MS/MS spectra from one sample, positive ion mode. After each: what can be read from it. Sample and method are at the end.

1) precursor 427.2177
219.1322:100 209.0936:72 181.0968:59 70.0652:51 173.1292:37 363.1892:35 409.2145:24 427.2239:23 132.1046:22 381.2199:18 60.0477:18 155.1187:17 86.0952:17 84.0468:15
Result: Ion C19H31N4O7+, likely [M+H]+ of C19H30N4O7; structure open. Eluted at 10.1 min.
Peak formulas, by exact mass: m/z 70.0652 C4H8N+; m/z 155.1187 C8H15N2O+; m/z 173.1292 C8H17N2O2+; m/z 181.0968 C9H13N2O2+; m/z 209.0936 C10H13N2O3+; m/z 363.1892 C14H27N4O7+ loss of C5H4; m/z 427.2239 C19H31N4O7+ (precursor)
Chance of each structure for C19H30N4O7 [M+H]+: CC(C)CC(NC(=O)C(CO)NC(=O)C1CCCN1C(=O)C1CCC(=O)N1)C(=O)O (in silico) 0.10; CC(C)CC(NC(=O)C1CCCN1C(=O)C1CCC(=O)N1)C(=O)NC(CO)C(=O)O (in silico) 0.04; CC(C)C(NC(=O)C1CCCN1C(=O)C1CCC(=O)N1)C(=O)NC(C(=O)O)C(C)O (in silico) 0.03; other 0.83

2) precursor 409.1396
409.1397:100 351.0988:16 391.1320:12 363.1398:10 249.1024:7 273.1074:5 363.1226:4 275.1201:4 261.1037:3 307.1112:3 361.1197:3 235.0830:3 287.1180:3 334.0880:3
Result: Losses from the precursor: H2O to 391.1320. No formula scored well. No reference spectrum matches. Eluted at 10.1 min.

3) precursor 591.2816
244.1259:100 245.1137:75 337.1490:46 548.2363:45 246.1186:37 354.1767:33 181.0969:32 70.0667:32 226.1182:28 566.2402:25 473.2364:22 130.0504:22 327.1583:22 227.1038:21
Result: Low-mass fragments fit 130.0504 C5H8NO3+. No formula scored well. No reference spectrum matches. Eluted at 10.1 min.

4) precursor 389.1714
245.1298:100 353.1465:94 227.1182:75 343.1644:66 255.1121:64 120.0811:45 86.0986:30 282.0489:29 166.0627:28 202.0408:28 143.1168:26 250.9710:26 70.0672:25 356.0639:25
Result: Losses from the precursor: C6H10O5 to 227.1182. Low-mass fragments fit 120.0811 C8H10N+. Often a marker: 120.0811 (phenylalanine immonium); isomers are possible. No formula scored well. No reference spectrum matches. Eluted at 10.2 min.

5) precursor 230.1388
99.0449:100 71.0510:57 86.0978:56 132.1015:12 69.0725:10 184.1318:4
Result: Ion formula probably C11H20NO4+. This ion alone may not settle the call. Eluted at 10.2 min.

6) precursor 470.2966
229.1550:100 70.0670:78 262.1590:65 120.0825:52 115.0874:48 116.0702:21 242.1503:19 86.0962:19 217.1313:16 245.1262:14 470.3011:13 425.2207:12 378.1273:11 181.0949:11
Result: Low-mass fragments fit 116.0702 C5H10NO2+, 115.0874 C5H11N2O+, 86.0962 C5H12N+. Often a marker: 86.0962 (leucine or isoleucine immonium); isomers are possible. No formula scored well. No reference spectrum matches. Eluted at 10.1 min.

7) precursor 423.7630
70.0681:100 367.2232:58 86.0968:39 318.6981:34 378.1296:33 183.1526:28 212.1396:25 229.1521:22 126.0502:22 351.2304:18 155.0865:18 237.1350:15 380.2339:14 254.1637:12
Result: Low-mass fragments fit 155.0865 C12H11+, 86.0968 C5H12N+. Often a marker: 86.0968 (leucine or isoleucine immonium); isomers are possible. No formula scored well. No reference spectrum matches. Eluted at 10.1 min.

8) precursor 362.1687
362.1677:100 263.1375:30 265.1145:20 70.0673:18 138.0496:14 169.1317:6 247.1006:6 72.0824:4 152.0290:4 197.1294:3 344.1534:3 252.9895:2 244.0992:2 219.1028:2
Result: Composition C16H25N3NaO5+; not identified further. This ion alone may not settle the call. Eluted at 10.0 min.

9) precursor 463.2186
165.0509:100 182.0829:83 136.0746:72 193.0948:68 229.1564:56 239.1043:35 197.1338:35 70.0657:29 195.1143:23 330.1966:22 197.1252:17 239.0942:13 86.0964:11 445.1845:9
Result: Low-mass fragments fit 86.0964 C5H12N+, 70.0657 C4H8N+. Often a marker: 70.0657 (proline immonium); isomers are possible. No formula scored well. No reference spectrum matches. Eluted at 10.1 min.

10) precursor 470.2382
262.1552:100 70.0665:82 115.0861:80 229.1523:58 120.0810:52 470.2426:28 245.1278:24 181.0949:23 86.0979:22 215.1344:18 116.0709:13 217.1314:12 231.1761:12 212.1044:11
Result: Low-mass fragments fit 120.0810 C8H10N+, 116.0709 C5H10NO2+, 115.0861 C5H11N2O+. Often a marker: 120.0810 (phenylalanine immonium); isomers are possible. No formula scored well. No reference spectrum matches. Eluted at 10.1 min.

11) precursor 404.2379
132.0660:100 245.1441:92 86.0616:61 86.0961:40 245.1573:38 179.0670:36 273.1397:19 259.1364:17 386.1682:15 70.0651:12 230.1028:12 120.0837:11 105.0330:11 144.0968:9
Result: Low-mass fragments fit 132.0660 C5H10NO3+, 86.0961 C5H12N+, 70.0651 C4H8N+. Often a marker: 86.0961 (leucine or isoleucine immonium); isomers are possible. No formula scored well. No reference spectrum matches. Eluted at 10.1 min.

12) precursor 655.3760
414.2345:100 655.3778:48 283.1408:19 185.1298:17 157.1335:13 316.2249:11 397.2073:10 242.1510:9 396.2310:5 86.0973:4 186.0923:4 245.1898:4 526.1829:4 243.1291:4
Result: Ion C29H51N8O9+, likely [M+H]+ of C29H50N8O9; structure open. Eluted at 10.0 min.
Peak formulas, by exact mass: m/z 86.0973 C5H12N+; m/z 157.1335 C8H17N2O+; m/z 185.1298 C9H17N2O2+; m/z 186.0923 C12H12NO+; m/z 242.1510 C11H20N3O3+; m/z 245.1898 C17H25O+; m/z 414.2345 C18H32N5O6+; m/z 655.3778 C29H51N8O9+ (precursor)

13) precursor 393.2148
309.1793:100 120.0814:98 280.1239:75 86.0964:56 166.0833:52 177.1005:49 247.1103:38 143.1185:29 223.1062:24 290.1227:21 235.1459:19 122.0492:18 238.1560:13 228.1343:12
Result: Low-mass fragments fit 143.1185 C7H15N2O+, 120.0814 C8H10N+, 86.0964 C5H12N+. Often a marker: 120.0814 (phenylalanine immonium), 86.0964 (leucine or isoleucine immonium); isomers are possible. No formula scored well. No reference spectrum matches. Eluted at 10.2 min.

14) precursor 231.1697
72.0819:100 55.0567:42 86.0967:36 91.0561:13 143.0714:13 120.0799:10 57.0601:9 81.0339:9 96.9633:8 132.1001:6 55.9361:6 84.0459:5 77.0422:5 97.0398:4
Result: Ion C11H23N2O3+, likely [M+H]+ of C11H22N2O3; structure open. Class: Carboxylic acids and derivatives. This scan alone may not settle the call. Eluted at 10.1 min.
Peak formulas, by exact mass: m/z 72.0819 C4H10N+; m/z 81.0339 C5H5O+; m/z 86.0967 C5H12N+; m/z 97.0398 C4H5N2O+; m/z 120.0799 C8H10N+; m/z 143.0714 C7H11O3+ loss of C4H12N2
Chance of each structure for C11H22N2O3 [M+H]+: Valylleucine, CC(C)CC(NC(=O)C(N)C(C)C)C(=O)O 0.15; other 0.85

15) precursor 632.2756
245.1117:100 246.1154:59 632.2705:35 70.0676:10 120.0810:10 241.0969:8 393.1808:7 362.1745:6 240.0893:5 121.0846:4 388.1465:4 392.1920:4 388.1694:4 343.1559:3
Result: Ion C29H39N6O10+, likely [M+H]+ of C29H38N6O10; structure open. Class: Polypeptides. The selected precursor is its M+1 isotope peak. Eluted at 10.0 min.

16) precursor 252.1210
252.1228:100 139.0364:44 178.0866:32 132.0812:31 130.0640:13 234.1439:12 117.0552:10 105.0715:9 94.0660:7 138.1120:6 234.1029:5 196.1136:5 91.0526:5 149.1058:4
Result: Ion formula probably C13H18NO4+. Eluted at 10.2 min.

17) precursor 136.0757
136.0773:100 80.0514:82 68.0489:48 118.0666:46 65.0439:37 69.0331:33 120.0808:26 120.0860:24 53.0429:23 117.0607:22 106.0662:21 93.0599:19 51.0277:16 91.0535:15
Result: Composition C8H10NO+; not identified further. May be an in-source fragment. Eluted at 10.1 min.

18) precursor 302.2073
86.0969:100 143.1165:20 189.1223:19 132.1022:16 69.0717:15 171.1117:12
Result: Ion C14H28N3O4+, likely [M+H]+ of C14H27N3O4; structure open. This scan alone may not settle the call. Eluted at 10.1 min.
Peak formulas, by exact mass: m/z 86.0969 C5H12N+; m/z 132.1022 C6H14NO2+
Chance of each structure for C14H27N3O4 [M+H]+: CC(C)CC(N)C(=O)NCC(=O)NC(CC(C)C)C(=O)O 0.11; Leu-Gly-Ile, CCC(C)C(NC(=O)CNC(=O)C(N)CC(C)C)C(=O)O 0.07; Ile-Gly-Leu, CCC(C)C(N)C(=O)NCC(=O)NC(CC(C)C)C(=O)O 0.06; Ile-Gly-Ile, CCC(C)C(N)C(=O)NCC(=O)NC(C(=O)O)C(C)CC 0.04; other 0.72

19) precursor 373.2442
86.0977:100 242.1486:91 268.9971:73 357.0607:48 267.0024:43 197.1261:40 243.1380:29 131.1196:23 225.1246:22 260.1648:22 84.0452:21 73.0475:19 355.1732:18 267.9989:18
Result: Ion formula probably C17H33N4O5+. This scan alone may not settle the call. Eluted at 10.0 min.

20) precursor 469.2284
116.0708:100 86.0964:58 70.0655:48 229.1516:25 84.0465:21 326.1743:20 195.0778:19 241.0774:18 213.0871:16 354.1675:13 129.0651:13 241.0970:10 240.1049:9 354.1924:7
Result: Ion C21H33N4O8+, likely [M+H]+ of C21H32N4O8; structure open. Class: Polypeptides. Eluted at 10.0 min.
Peak formulas, by exact mass: m/z 70.0655 C4H8N+; m/z 86.0964 C5H12N+; m/z 116.0708 C5H10NO2+; m/z 129.0651 C5H9N2O2+; m/z 195.0778 C9H11N2O3+; m/z 213.0871 C9H13N2O4+; m/z 241.0970 C14H13N2O2+; m/z 354.1675 C16H24N3O6+; m/z 354.1924 C18H28NO6+
Chance of each structure for C21H34N4O9 [M+H-H2O]+: CCC(C)C(NC(=O)C(CCC(=O)O)NC(=O)C(N)CCC(=O)O)C(=O)N1CCCC1C(=O)O (in silico) 0.14; other 0.86

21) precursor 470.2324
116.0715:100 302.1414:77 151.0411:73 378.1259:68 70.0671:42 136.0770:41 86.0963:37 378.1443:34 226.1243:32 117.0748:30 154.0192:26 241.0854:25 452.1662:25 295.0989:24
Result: Ion formula probably C21H33N4O8+. The selected precursor is its M+1 isotope peak. Eluted at 10.0 min.

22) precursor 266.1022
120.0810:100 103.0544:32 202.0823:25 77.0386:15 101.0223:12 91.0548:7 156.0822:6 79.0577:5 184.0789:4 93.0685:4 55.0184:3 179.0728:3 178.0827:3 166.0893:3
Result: [M+H]+ of C13H15NO5; best candidate, uncertain: N-succinyl-phenylalanine, O=C(O)CCC(=O)NC(Cc1ccccc1)C(=O)O. Class: Carboxylic acids and derivatives. Eluted at 10.1 min.
Peak formulas, by exact mass: m/z 77.0386 C6H5+; m/z 91.0548 C7H7+; m/z 103.0544 C8H7+; m/z 120.0810 C8H10N+; m/z 156.0822 C11H10N+
Chance of each structure for C13H15NO5 [M+H]+: N-succinyl-phenylalanine, O=C(O)CCC(=O)NC(Cc1ccccc1)C(=O)O 0.67; other 0.33

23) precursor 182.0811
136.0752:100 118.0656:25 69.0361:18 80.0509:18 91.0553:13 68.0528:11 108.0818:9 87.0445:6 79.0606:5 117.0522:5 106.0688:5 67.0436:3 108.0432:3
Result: Losses from the precursor: CH2O2 to 136.0752, CH2O2 + H2O to 118.0656. Formula candidates: C9H12NO3+, score 0.91. If right, neutral C9H11NO3, [M+H]+. Under C9H12NO3+: fragment formulas: 136.0752 C8H10NO+, 118.0656 C8H8N+, 108.0818 C7H10N+, 91.0553 C7H7+, 87.0445 C4H7O2+. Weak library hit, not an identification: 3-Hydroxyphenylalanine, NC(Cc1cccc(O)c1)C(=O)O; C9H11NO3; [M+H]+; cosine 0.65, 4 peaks. Eluted at 10.1 min.

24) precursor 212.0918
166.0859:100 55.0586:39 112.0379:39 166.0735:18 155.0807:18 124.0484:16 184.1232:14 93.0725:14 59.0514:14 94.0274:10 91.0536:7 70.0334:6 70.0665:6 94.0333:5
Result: Ion C10H14NO4+, likely [M+H]+ of C10H13NO4; structure open. Eluted at 10.1 min.

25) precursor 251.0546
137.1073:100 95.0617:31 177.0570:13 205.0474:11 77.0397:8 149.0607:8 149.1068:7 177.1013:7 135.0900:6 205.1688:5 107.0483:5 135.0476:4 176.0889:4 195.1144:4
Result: Low-mass fragments fit 77.0397 C6H5+. No formula scored well. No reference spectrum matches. Eluted at 10.1 min.

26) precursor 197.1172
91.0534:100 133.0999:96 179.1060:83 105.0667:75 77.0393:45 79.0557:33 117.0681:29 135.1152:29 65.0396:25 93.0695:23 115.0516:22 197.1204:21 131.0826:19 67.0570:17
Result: Composition C11H17O3+; not identified further. This scan alone may not settle the call. Eluted at 10.1 min.

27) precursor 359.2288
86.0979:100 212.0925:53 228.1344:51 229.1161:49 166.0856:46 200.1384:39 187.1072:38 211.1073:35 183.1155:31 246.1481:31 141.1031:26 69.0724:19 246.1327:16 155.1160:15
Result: Composition C16H31N4O5+; not identified further. Eluted at 10.0 min.
Peak formulas, by exact mass: m/z 141.1031 C7H13N2O+; m/z 166.0856 C9H12NO2+; m/z 187.1072 C8H15N2O3+; m/z 200.1384 C9H18N3O2+; m/z 211.1073 C10H15N2O3+; m/z 212.0925 C10H14NO4+; m/z 228.1344 C10H18N3O3+

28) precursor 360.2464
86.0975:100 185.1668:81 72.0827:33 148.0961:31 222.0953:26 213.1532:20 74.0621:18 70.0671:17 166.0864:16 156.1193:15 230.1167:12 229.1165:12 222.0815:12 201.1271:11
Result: Composition C17H34N3O5+; not identified further. This scan alone may not settle the call. Eluted at 10.0 min.

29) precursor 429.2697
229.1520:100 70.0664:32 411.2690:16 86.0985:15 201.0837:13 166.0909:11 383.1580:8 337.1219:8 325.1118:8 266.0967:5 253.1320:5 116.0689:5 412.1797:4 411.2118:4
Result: Composition C20H37N4O6+; not identified further. Some main peaks are unassigned, so the spectrum may be mixed. Eluted at 10.0 min.

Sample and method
Source given for the study: vinegar
Acquired on: Agilent 5977B,  TripleTOF5600
Sample metadata: material: commercial vinegar
Project: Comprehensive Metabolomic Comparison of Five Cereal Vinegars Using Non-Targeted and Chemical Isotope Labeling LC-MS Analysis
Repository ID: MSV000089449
